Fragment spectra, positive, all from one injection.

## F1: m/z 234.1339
217.107: I = 999 = C10H17O5+ (NH3 lost)
188.983: I = 235
173.078: I = 162
158.972: I = 98
155.070: I = 68 = C8H11O3+ (C2H9NO2 lost)
199.094: I = 68
145.960: I = 52
160.955: I = 46
Result: [M+NH4]+ of C10H16O5; best candidate, uncertain: Lactone G (AA-DEG), O=C1CCCCC(=O)OCCOCCO1. This spectrum alone may not be enough to confirm it. RT 13.3 min.
Ranked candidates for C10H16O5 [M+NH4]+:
- Lactone G (AA-DEG), O=C1CCCCC(=O)OCCOCCO1 58%
- other 42%

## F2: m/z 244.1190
244.118: I = 999 = C11H18NO5+ (precursor)
212.090: I = 544
184.097: I = 366 = C9H14NO3+ (C2H4O2 lost)
115.040: I = 315 = C5H7O3+
130.087: I = 163
203.107: I = 82
198.135: I = 74
203.054: I = 56
112.075: I = 48
198.064: I = 45
198.127: I = 41
209.116: I = 37
208.131: I = 37
198.022: I = 36
185.902: I = 35
170.122: I = 33
202.997: I = 27
202.110: I = 27
157.036: I = 25
Result: Ion formula probably C11H18NO5+. This ion alone may not settle the call. RT 13.3 min.

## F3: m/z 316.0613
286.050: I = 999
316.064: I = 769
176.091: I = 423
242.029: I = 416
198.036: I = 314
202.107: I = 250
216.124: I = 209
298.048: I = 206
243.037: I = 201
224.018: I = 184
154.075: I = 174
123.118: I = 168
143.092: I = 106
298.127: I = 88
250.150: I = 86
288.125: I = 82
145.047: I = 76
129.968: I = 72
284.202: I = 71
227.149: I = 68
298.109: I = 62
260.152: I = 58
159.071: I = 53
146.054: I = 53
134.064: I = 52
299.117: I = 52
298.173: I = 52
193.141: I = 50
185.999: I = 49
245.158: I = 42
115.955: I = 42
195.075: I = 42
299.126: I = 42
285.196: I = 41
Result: Neutral losses: CH2O to 286.050. No formula scored well. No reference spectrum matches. RT 13.3 min.

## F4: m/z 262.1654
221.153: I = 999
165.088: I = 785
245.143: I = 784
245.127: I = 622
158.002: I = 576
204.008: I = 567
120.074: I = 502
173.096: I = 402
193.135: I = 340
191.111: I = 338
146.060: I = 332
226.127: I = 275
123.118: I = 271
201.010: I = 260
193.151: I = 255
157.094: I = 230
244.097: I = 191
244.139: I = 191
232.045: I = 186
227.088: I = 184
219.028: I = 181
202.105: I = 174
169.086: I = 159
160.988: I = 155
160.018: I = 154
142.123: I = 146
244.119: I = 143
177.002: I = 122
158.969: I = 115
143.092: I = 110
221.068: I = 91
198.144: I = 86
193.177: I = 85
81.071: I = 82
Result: Ion formula probably C12H24NO5+. This spectrum alone may not be enough to confirm it. RT 13.3 min.

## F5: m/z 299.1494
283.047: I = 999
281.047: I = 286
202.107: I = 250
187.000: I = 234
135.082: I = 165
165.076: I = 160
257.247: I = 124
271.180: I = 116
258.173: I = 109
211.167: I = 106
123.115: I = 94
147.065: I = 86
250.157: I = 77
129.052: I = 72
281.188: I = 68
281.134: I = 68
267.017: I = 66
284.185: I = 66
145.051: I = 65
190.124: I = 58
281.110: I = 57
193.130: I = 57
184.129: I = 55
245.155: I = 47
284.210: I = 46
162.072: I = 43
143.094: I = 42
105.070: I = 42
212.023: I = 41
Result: The ion is C15H23O6+. This scan alone may not settle the call. Some main peaks are unassigned, so the spectrum may be mixed. RT 13.4 min.

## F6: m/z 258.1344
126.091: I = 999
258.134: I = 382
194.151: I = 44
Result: Neutral losses: C5H8O4 to 126.091. Ranked ion formulas (unconfirmed): C12H20NO5+ (score 0.22, explains 37%). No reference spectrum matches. RT 13.4 min.

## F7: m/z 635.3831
133.086: I = 999 = C6H13O3+
89.060: I = 460 = C4H9O2+
177.112: I = 452 = C8H17O4+
635.383: I = 251 = C28H59O15+ (precursor)
345.052: I = 137
492.305: I = 119
543.154: I = 119
303.058: I = 118 = C8H15O12+
309.182: I = 109
265.172: I = 106
131.069: I = 89
175.101: I = 75
87.045: I = 62 = C4H7O2+
591.336: I = 55
256.971: I = 45
221.147: I = 42
Result: [M+H]+ of C28H58O15; best candidate, uncertain: HO-PEG14-OH, OCCOCCOCCOCCOCCOCCOCCOCCOCCOCCOCCOCCOCCOCCO. Likely class: Organooxygen compounds. RT 13.4 min.
Ranked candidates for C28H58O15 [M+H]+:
- HO-PEG14-OH, OCCOCCOCCOCCOCCOCCOCCOCCOCCOCCOCCOCCOCCOCCO 61%
- other 39%

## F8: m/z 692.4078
675.370: I = 999
133.086: I = 520 = C6H13O3+
177.108: I = 310
89.061: I = 268 = C4H9O2+
155.073: I = 234 = C11H9N+•
305.160: I = 149 = C14H25O7+
349.190: I = 148 = C19H27NO5+•
331.190: I = 132 = C20H27O4+
283.173: I = 131
631.316: I = 130
173.081: I = 125 = C8H13O4+
243.126: I = 124 = C15H17NO2+•
411.216: I = 121
261.136: I = 117 = C12H21O6+
199.097: I = 116 = C10H15O4+
175.098: I = 109 = C8H15O4+
393.204: I = 105
221.144: I = 104
111.043: I = 86
217.104: I = 86
395.226: I = 80 = C18H35O9+
99.046: I = 79
125.061: I = 77
131.067: I = 74
265.164: I = 74 = C12H25O6+
87.044: I = 74 = C4H7O2+
287.145: I = 72 = C21H19O+
631.374: I = 65
543.288: I = 64
525.266: I = 59
195.128: I = 54
353.221: I = 49
331.160: I = 47 = C12H27O10+
543.304: I = 45 = C24H47O13+
499.270: I = 44
455.255: I = 42
Result: The ion is C30H62NO16+. This scan alone may not settle the call. RT 13.4 min.

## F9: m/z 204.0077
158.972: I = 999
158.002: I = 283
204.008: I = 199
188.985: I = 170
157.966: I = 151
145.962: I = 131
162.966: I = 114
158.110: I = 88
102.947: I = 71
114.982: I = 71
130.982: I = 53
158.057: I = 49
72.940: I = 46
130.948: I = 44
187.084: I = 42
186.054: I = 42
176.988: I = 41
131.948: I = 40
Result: Reads as inorganic or metal-containing ion. RT 13.5 min.

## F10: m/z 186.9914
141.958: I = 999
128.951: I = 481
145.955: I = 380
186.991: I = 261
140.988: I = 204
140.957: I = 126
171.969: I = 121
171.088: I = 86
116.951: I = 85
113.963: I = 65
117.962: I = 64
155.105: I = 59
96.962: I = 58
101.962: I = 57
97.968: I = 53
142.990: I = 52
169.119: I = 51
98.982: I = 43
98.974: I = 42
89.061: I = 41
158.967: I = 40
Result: Reads as inorganic or metal-containing ion. RT 13.5 min.

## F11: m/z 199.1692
111.117: I = 999 = C8H15+ (C4H8O2 lost)
199.170: I = 692 = C12H23O2+ (precursor)
69.072: I = 311
157.975: I = 161
111.049: I = 95
158.039: I = 67
135.076: I = 55
153.123: I = 46
83.088: I = 43
55.060: I = 41
Result: Likely formula C12H22O2 ([M+H]+, ion C12H23O2+). This scan alone may not settle the call. RT 13.5 min.
Ranked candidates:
- 1-Octen-3-yl butyrate, C=CC(CCCCC)OC(=O)CCC as [M+H]+ 11%
- CC(C)C(=O)OCC(C)(C)C(O)C(C)C as [M+H-H2O]+ 3%
- other 86%

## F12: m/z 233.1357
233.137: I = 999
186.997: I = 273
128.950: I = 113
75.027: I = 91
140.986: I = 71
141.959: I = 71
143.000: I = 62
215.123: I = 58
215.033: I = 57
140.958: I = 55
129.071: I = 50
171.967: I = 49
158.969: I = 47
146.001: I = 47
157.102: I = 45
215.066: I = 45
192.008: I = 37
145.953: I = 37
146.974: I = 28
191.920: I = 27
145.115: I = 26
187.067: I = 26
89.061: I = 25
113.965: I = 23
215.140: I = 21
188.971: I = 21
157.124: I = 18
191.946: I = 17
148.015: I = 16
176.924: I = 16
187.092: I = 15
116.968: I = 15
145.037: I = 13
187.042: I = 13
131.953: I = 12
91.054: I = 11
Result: Low-mass fragments fit 157.102 C12H13+. No formula scored well. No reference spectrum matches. RT 13.5 min.

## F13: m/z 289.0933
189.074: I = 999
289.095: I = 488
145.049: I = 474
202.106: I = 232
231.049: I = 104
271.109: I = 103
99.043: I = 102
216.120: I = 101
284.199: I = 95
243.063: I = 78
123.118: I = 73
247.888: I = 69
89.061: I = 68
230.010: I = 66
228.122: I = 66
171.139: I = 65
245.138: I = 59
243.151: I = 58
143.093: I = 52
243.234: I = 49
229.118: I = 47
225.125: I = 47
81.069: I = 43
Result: Low-mass fragments fit 89.061 C4H9O2+. No formula scored well. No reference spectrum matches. RT 13.5 min.

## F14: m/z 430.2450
430.243: I = 999 = C21H36NO8+ (precursor)
216.123: I = 816 = C10H18NO4+
123.117: I = 110 = C9H15+
159.066: I = 105 = C7H11O4+ (piece *CCOC(=O)CCC(=O)OC)
242.139: I = 78 = C12H20NO4+
298.203: I = 67 = C16H28NO4+
176.092: I = 62 = C7H14NO4+
Result: [M+H]+ of C21H35NO8, probably COC(=O)CCC(=O)OCCN1C(C)(C)CC(OC(=O)CCC(=O)OC)CC1(C)C. RT 13.5 min.
Ranked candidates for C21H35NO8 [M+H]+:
- COC(=O)CCC(=O)OCCN1C(C)(C)CC(OC(=O)CCC(=O)OC)CC1(C)C 76%
- other 24%

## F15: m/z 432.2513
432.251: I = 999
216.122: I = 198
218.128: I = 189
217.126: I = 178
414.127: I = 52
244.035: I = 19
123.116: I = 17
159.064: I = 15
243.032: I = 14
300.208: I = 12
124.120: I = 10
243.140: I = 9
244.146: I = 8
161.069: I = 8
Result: Ion formula probably C21H36NO8+. The selected precursor is its M+2 isotope peak. RT 13.6 min.

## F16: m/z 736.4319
719.402: I = 999
133.086: I = 599 = C6H13O3+
177.112: I = 315 = C8H17O4+
89.061: I = 256 = C4H9O2+
155.069: I = 240
736.427: I = 239 = C32H66NO17+ (precursor)
305.161: I = 129 = C14H25O7+
221.138: I = 123 = C10H21O5+
261.133: I = 109 = C12H21O6+
199.094: I = 109
287.149: I = 101 = C14H23O6+
173.080: I = 101 = C8H13O4+
349.179: I = 101 = C23H25O3+
375.198: I = 91 = C25H27O3+
131.071: I = 88 = C6H11O3+
87.045: I = 88 = C4H7O2+
243.123: I = 84 = C12H19O5+
175.098: I = 77
675.383: I = 76 = C30H59O16+ (C2H7NO lost)
331.177: I = 75 = C16H27O7+
393.211: I = 73 = C18H33O9+
217.110: I = 71
239.152: I = 71
125.058: I = 68
587.322: I = 67
283.175: I = 66 = C12H27O7+
99.045: I = 65 = C5H7O2+
327.194: I = 64 = C21H27O3+
129.053: I = 49
499.279: I = 48 = C22H43O12+
195.121: I = 44
137.060: I = 41 = C8H9O2+
Result: Ion formula probably C32H66NO17+. RT 13.6 min.

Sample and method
Organism or sample type: Aspergillus sydowii
MS platform: TripleTOF 5600
This injection: material: culture supernatant; method: TripleTOF 5600+ positive, Phenyl-Hexyl nanoLC; strain: EXF-12860; treatment: 5.13 M NaCl; time: 4 days
Data set: Untargeted Metabolomics of cell-free extracts from Aspergillus sydowii grown under low- and high-salt conditions
Tags: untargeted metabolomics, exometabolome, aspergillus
